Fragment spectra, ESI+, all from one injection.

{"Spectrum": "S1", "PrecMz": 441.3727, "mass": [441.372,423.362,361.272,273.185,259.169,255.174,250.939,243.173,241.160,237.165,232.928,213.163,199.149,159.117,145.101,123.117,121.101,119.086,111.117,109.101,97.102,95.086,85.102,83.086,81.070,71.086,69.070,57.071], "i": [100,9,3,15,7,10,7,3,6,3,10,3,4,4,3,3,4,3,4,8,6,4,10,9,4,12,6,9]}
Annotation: Small ions: 159.117 C12H15+, 145.101 C11H13+, 123.117 C9H15+, 121.101 C9H13+, 119.086 C9H11+, 111.117 C8H15+, 109.101 C8H13+, 97.102 C7H13+, 95.086 C7H11+, 85.102 C6H13+, 83.086 C6H11+, 81.070 C6H9+, 71.086 C5H11+, 69.070 C5H9+, 57.071 C4H9+. No formula scored well. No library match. Observed at 1415 s.

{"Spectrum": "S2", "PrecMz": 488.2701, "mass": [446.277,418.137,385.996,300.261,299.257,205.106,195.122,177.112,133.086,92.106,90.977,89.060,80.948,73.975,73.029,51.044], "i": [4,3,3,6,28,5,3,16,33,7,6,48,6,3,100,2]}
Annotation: Small ions: 89.060 C4H9O2+, 73.029 C3H5O2+. Often a marker: 89.060 (polyethylene glycol unit); isomers are possible. No formula scored well. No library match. Observed at 1409 s.

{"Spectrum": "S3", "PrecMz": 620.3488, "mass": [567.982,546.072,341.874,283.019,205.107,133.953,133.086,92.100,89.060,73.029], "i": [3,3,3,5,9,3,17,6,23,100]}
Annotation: Small ions: 89.060 C4H9O2+, 73.029 C3H5O2+. Often a marker: 89.060 (polyethylene glycol unit); isomers are possible. No formula scored well. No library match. Observed at 1412 s.

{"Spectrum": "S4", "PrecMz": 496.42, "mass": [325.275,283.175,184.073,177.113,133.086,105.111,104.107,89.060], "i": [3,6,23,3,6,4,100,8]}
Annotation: Small ions: 133.086 C6H13O3+, 104.107 C5H14NO+, 89.060 C4H9O2+. Often a marker: 104.107 (choline); isomers are possible. No formula scored well. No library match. Observed at 1406 s.

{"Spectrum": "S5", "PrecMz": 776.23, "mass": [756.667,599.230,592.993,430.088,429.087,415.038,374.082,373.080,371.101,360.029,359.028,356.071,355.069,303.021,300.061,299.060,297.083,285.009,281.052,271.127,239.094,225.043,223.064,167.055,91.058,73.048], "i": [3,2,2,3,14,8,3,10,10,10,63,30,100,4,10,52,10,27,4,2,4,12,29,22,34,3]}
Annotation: Reads as siloxane background ion. (p = 0.95). Observed at 1411 s.

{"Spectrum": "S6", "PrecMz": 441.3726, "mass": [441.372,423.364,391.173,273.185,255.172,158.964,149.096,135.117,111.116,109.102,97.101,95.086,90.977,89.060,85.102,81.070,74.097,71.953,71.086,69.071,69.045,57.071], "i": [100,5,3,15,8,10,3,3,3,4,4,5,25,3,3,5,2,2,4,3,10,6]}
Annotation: Small ions: 135.117 C10H15+, 109.102 C8H13+, 97.101 C7H13+, 95.086 C7H11+, 89.060 C4H9O2+, 85.102 C6H13+, 81.070 C6H9+, 74.097 C4H12N+, 71.086 C5H11+, 69.071 C5H9+, 69.045 C3H5N2+, 57.071 C4H9+. No formula scored well. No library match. Observed at 1403 s.

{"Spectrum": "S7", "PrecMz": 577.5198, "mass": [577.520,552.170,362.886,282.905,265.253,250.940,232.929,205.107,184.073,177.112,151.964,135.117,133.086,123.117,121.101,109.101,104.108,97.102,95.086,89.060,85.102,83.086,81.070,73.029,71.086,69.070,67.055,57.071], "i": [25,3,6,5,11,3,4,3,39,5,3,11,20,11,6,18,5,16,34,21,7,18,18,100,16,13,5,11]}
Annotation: Small ions: 135.117 C10H15+, 123.117 C9H15+, 109.101 C8H13+, 104.108 C5H14NO+, 97.102 C7H13+, 95.086 C7H11+, 89.060 C4H9O2+, 85.102 C6H13+, 83.086 C6H11+, 81.070 C6H9+, 73.029 C3H5O2+, 71.086 C5H11+, 69.070 C5H9+, 57.071 C4H9+. Often a marker: 89.060 (polyethylene glycol unit); isomers are possible. No formula scored well. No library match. Observed at 1420 s.

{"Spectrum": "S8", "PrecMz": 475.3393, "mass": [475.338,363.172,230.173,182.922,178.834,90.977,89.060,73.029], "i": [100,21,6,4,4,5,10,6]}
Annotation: Small ions: 89.060 C4H9O2+, 73.029 C3H5O2+. Often a marker: 89.060 (polyethylene glycol unit); isomers are possible. No formula scored well. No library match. Observed at 1409 s.

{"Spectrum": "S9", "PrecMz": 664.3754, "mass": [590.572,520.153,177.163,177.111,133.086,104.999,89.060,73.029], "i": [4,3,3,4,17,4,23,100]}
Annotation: Small ions: 133.086 C6H13O3+, 89.060 C4H9O2+, 73.029 C3H5O2+. Often a marker: 133.086 (polyethylene glycol unit), 89.060 (polyethylene glycol unit); isomers are possible. No formula scored well. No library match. Observed at 1409 s.

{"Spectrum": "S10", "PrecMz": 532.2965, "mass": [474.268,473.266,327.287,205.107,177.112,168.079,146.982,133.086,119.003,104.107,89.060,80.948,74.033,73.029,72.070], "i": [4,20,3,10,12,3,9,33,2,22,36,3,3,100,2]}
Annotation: Small ions: 104.107 C5H14NO+, 89.060 C4H9O2+, 73.029 C3H5O2+. Often a marker: 104.107 (choline), 89.060 (polyethylene glycol unit); isomers are possible. No formula scored well. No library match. Observed at 1407 s.

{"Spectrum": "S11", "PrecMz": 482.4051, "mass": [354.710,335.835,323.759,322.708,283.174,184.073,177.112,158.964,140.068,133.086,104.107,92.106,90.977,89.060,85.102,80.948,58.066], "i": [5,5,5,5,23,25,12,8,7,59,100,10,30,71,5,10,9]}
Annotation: Small ions: 133.086 C6H13O3+, 104.107 C5H14NO+, 89.060 C4H9O2+, 85.102 C6H13+, 58.066 C3H8N+. Often a marker: 133.086 (polyethylene glycol unit), 104.107 (choline), 89.060 (polyethylene glycol unit); isomers are possible. No formula scored well. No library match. Observed at 1406 s.

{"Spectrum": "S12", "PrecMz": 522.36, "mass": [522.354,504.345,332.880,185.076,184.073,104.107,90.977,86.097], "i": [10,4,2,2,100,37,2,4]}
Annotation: Small ions: 104.107 C5H14NO+. Often a marker: 104.107 (choline); isomers are possible. No formula scored well. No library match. Observed at 1407 s.

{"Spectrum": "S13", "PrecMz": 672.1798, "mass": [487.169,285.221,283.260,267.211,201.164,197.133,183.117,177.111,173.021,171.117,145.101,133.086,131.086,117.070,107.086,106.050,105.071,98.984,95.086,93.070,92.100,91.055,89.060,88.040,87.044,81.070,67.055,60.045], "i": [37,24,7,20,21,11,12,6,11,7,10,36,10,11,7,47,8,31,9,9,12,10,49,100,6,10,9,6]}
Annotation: Small ions: 145.101 C11H13+, 131.086 C10H11+, 117.070 C9H9+, 107.086 C8H11+, 106.050 C3H8NO3+, 105.071 C8H9+, 95.086 C7H11+, 93.070 C7H9+, 91.055 C7H7+, 89.060 C4H9O2+, 88.040 C3H6NO2+, 87.044 C4H7O2+, 81.070 C6H9+, 67.055 C5H7+, 60.045 C2H6NO+. Often a marker: 89.060 (polyethylene glycol unit); isomers are possible. No formula scored well. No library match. Observed at 1418 s.

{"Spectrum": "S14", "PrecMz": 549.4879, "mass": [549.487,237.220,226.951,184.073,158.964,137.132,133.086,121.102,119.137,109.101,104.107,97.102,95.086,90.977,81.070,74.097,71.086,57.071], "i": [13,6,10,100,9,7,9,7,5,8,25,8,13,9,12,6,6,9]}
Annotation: Small ions: 121.102 C9H13+, 109.101 C8H13+, 104.107 C5H14NO+, 97.102 C7H13+, 95.086 C7H11+, 81.070 C6H9+, 74.097 C4H12N+, 71.086 C5H11+, 57.071 C4H9+. Often a marker: 104.107 (choline); isomers are possible. No formula scored well. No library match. Observed at 1405 s.

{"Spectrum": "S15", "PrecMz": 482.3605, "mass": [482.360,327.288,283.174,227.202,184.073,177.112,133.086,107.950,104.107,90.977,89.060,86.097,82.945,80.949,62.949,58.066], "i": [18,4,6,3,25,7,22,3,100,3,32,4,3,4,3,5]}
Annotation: Small ions: 104.107 C5H14NO+, 89.060 C4H9O2+, 58.066 C3H8N+. Often a marker: 104.107 (choline), 89.060 (polyethylene glycol unit); isomers are possible. No formula scored well. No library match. Observed at 1410 s.

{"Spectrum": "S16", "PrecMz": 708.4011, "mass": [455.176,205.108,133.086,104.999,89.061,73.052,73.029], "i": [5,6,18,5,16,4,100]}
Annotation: Small ions: 89.061 C4H9O2+, 73.029 C3H5O2+. Often a marker: 89.061 (polyethylene glycol unit); isomers are possible. No formula scored well. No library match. Observed at 1408 s.

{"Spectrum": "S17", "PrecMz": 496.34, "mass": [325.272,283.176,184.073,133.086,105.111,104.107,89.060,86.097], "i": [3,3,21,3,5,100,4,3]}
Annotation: Small ions: 104.107 C5H14NO+. Often a marker: 104.107 (choline); isomers are possible. No formula scored well. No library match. Observed at 1410 s.

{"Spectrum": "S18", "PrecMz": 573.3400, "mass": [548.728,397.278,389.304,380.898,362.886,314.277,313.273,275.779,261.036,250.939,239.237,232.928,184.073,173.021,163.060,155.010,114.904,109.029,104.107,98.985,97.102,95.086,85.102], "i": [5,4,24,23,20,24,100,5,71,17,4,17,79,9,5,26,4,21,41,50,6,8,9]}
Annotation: Small ions: 109.029 C6H5O2+, 104.107 C5H14NO+, 97.102 C7H13+, 95.086 C7H11+, 85.102 C6H13+. Often a marker: 104.107 (choline); isomers are possible. No formula scored well. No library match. Observed at 1420 s.

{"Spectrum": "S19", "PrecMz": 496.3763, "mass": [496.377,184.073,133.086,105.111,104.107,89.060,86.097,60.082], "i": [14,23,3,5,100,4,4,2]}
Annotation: Small ions: 104.107 C5H14NO+. Often a marker: 104.107 (choline); isomers are possible. No formula scored well. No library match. Observed at 1411 s.

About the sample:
Sample origin: Theonella swinhoei
Instrument: Q Exactive
Preparation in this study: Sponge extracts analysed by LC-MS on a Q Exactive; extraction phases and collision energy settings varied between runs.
Data set: Theonella swinhoei (white chemotype)
